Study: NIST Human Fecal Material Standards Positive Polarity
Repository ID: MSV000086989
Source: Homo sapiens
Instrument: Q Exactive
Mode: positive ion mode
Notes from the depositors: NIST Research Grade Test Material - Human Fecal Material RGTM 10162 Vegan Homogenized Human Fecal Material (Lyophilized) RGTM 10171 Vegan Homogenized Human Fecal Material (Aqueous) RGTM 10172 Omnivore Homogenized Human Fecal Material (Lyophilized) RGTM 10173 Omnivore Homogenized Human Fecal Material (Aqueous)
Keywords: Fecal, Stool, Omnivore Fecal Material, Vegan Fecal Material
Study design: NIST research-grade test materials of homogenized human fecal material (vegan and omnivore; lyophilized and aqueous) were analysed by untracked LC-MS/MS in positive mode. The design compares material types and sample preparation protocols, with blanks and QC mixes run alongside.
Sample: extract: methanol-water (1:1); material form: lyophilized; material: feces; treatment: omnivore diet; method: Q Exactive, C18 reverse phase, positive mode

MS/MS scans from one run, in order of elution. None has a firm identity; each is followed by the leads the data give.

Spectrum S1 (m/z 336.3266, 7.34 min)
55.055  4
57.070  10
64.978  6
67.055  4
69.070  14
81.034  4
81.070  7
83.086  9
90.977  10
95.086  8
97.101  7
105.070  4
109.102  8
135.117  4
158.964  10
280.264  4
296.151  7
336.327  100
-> Mass differences fit C4H8 to 280.264. Main product ions: 109.102 C8H13+, 95.086 C7H11+, 83.086 C6H11+, 81.070 C6H9+, 69.070 C5H9+, 57.070 C4H9+. Ion formula probably C22H42NO+.

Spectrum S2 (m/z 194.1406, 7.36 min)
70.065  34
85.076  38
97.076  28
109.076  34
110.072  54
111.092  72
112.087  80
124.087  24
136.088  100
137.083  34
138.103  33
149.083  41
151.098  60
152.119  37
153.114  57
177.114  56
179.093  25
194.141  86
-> Mass differences fit NH3 to 177.114, C2H7N to 149.083. The ion is C9H16N5+. A better scan would help confirm this.

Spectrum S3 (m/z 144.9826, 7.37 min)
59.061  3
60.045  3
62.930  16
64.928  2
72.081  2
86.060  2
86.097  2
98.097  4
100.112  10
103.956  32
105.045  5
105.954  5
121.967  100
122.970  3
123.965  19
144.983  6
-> Reads as inorganic or metal-containing ion.

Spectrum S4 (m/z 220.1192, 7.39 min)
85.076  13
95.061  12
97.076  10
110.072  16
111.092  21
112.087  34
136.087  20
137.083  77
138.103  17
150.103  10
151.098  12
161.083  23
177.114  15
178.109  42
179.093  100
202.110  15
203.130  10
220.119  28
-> Mass differences fit H2O to 202.110, C2H2O to 178.109, HNCO to 177.114. Assigned ions: 179.093 C8H11N4O+, 178.109 C8H12N5+, 161.083 C8H9N4+, 137.083 C6H9N4+, 112.087 C5H10N3+, 111.092 C6H11N2+. Ion formula probably C10H14N5O+.

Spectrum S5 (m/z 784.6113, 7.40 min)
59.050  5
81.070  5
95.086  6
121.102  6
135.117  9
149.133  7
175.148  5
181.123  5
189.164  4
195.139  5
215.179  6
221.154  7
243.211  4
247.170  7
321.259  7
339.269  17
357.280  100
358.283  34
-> Peaks explained: 357.280 C24H37O2+, 339.269 C24H35O+. Ion formula probably C48H82NO7+.
Ranked candidates for C48H78O7 [M+NH4]+: CC(CCC(=O)O)C1CCC2C3C(O)CC4CC(OC(=O)CCC(C)C5CCC6C7CCC8CC(O)CCC8(C)C7CC(O)C56C)CCC4(C)C3CCC12C, p=15%; CC(CCC(=O)OC1CCC2(C)C(C1)CC(O)C1C2CCC2(C)C(C(C)CCC(=O)O)CCC12)C1CCC2C3C(O)CC4CC(O)CCC4(C)C3CCC12C, p=12%; CC(CCC(=O)OC(=O)CCC(C)C1CCC2C3C(O)CC4CC(O)CCC4(C)C3CCC12C)C1CCC2C3C(O)CC4CC(O)CCC4(C)C3CCC12C, p=3%; not listed, p=70%

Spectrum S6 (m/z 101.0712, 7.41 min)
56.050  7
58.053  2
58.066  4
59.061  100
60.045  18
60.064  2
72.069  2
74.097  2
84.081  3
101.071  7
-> Mass differences fit C2H2O to 59.061. Fragment formulas: 60.045 C2H6NO+, 59.061 C2H7N2+. Ion C4H9N2O+, likely [M+H]+ of C4H8N2O; structure open.

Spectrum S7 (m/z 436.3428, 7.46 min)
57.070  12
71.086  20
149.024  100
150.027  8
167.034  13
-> Fragments: 149.024 C8H5O3+, 71.086 C5H11+. Ion C26H46NO4+, likely [M+NH4]+ of C26H42O4; structure open. Likely class: Benzene and substituted derivatives.
Ranked candidates for C26H42O4 [M+NH4]+: Dinonyl phthalate, CCCCCCCCCOC(=O)c1ccccc1C(=O)OCCCCCCCCC, p=11%; Octyl decyl phthalate, CCCCCCCCCCOC(=O)c1ccccc1C(=O)OCCCCCCCC, p=5%; 1-O-heptyl 2-O-undecyl benzene-1,2-dicarboxylate, CCCCCCCCCCCOC(=O)c1ccccc1C(=O)OCCCCCCC, p=4%; bis(2-ethylheptyl) benzene-1,2-dicarboxylate, CCCCCC(CC)COC(=O)c1ccccc1C(=O)OCC(CC)CCCCC, p=3%; not listed, p=77%

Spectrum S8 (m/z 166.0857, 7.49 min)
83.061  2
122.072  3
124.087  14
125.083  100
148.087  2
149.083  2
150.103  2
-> Small ions: 125.083 C5H9N4+, 124.087 C6H10N3+. Formula: undetermined. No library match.

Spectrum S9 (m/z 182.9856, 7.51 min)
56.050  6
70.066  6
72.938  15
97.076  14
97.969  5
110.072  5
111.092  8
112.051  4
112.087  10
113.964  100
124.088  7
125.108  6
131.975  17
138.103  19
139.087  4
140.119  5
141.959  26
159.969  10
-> Reads as inorganic or metal-containing ion.

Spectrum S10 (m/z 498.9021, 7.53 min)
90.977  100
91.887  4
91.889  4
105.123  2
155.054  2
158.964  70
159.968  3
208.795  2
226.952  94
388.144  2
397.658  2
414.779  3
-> Likely salt cluster ion: C7H3O10F6Na6+.

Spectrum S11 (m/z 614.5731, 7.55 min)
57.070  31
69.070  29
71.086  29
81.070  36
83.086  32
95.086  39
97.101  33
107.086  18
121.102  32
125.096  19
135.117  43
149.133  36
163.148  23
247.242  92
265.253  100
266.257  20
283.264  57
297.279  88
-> Main product ions: 265.253 C18H33O+, 247.242 C18H31+. Tentatively (18-methoxy-18-oxooctadecan-7-yl) 12-hydroxyoctadecanoate, CCCCCCC(O)CCCCCCCCCCC(=O)OC(CCCCCC)CCCCCCCCCCC(=O)OC or a related isomer (C37H72O5, [M+NH4]+).
Ranked candidates for C37H72O5 [M+NH4]+: (18-methoxy-18-oxooctadecan-7-yl) 12-hydroxyoctadecanoate, CCCCCCC(O)CCCCCCCCCCC(=O)OC(CCCCCC)CCCCCCCCCCC(=O)OC, p=20%; not listed, p=80%

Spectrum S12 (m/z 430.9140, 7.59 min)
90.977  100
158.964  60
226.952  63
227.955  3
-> Likely salt cluster ion: C6H6O12Na7+.

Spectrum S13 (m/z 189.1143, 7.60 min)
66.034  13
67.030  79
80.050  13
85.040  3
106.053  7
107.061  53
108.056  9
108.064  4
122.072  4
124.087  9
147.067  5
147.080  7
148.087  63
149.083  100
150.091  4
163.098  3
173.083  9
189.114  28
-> Ion formula probably C10H13N4+. A better scan would help confirm this.

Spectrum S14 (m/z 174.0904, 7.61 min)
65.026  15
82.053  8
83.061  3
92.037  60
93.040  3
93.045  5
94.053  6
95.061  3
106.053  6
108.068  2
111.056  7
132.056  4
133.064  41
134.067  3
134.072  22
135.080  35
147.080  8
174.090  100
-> Mass differences fit HCN to 147.080. Small ions: 134.072 C7H8N3+, 132.056 C7H6N3+. Formula: undetermined. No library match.

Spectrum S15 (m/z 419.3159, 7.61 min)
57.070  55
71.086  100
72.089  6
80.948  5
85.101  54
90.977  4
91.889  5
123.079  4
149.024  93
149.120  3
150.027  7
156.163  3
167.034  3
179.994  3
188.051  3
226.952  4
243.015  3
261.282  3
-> Tentative formulas, best first: C26H43O4+ 0.72. If right, neutral C26H42O4, [M+H]+. Under C26H43O4+: assigned ions: 149.024 C8H5O3+, 71.086 C5H11+. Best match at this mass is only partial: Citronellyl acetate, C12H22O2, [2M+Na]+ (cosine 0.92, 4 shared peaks).

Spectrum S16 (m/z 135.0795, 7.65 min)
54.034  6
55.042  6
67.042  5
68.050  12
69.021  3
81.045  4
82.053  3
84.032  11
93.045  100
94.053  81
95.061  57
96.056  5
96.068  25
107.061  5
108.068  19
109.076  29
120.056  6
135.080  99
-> Mass differences fit HCN to 108.068. Small ions: 95.061 C5H7N2+, 93.045 C5H5N2+, 68.050 C4H6N+. Formula: undetermined. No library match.

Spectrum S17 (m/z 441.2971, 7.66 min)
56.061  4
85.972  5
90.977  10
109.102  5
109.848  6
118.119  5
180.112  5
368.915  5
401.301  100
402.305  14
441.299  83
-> Ion formula probably C26H42NaO4+. A better scan would help confirm this.

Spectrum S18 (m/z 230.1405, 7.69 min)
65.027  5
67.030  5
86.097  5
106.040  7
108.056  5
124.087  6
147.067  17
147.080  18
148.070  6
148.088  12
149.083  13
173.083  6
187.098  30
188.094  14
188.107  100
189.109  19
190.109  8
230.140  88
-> Mass differences fit C3H6 to 188.094. Ion formula probably C12H16N5+. A better scan would help confirm this.

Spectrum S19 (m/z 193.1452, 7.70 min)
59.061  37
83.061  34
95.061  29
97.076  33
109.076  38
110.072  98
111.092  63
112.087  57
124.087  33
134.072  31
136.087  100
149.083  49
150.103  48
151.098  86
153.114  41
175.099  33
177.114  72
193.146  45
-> Mass differences fit C3H6 to 151.098, C3H9N to 134.072. Ion formula probably C10H17N4+. This spectrum alone may not be enough to confirm it.

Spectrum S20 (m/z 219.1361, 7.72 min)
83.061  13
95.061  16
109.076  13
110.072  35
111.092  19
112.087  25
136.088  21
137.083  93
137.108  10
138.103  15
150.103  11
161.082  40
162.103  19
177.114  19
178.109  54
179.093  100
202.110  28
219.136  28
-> Mass differences fit NH3 to 202.110. Assigned ions: 202.110 C10H12N5+, 178.109 C8H12N5+, 161.082 C8H9N4+, 137.083 C6H9N4+, 112.087 C5H10N3+, 110.072 C5H8N3+. The ion is C10H15N6+.

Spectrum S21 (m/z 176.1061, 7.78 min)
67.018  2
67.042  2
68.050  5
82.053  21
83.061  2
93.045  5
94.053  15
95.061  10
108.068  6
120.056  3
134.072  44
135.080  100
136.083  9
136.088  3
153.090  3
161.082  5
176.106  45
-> Small ions: 134.072 C7H8N3+. Formula: undetermined. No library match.

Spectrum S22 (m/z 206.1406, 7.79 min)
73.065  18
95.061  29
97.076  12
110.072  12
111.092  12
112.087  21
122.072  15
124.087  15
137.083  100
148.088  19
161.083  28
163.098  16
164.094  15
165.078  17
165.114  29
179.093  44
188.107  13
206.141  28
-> Mass differences fit C3H6 to 164.094, C2H7N to 161.083. Main product ions: 165.114 C8H13N4+, 161.083 C8H9N4+, 137.083 C6H9N4+, 95.061 C5H7N2+. Ion formula probably C10H16N5+.

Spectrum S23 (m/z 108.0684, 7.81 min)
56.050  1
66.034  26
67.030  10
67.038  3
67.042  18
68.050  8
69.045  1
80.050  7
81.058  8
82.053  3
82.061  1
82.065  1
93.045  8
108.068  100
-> Mass differences fit HCN to 81.058. Small ions: 93.045 C5H5N2+, 67.030 C3H3N2+, 66.034 C4H4N+. Formula: undetermined. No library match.

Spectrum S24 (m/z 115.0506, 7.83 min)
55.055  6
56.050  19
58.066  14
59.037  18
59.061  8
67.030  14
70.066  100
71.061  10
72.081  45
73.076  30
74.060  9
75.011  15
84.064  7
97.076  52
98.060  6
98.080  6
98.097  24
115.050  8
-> Mass differences fit CO2 to 71.061. Ion formula probably C4H7N2O2+. This spectrum alone may not be enough to confirm it. Much of the strong signal is not assigned to this ion.

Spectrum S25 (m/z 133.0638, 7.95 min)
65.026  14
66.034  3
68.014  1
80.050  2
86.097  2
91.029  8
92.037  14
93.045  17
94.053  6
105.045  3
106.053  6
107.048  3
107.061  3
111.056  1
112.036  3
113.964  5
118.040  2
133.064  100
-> Mass differences fit HCN to 106.053. Small ions: 105.045 C6H5N2+, 93.045 C5H5N2+, 91.029 C5H3N2+. Formula: undetermined. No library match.
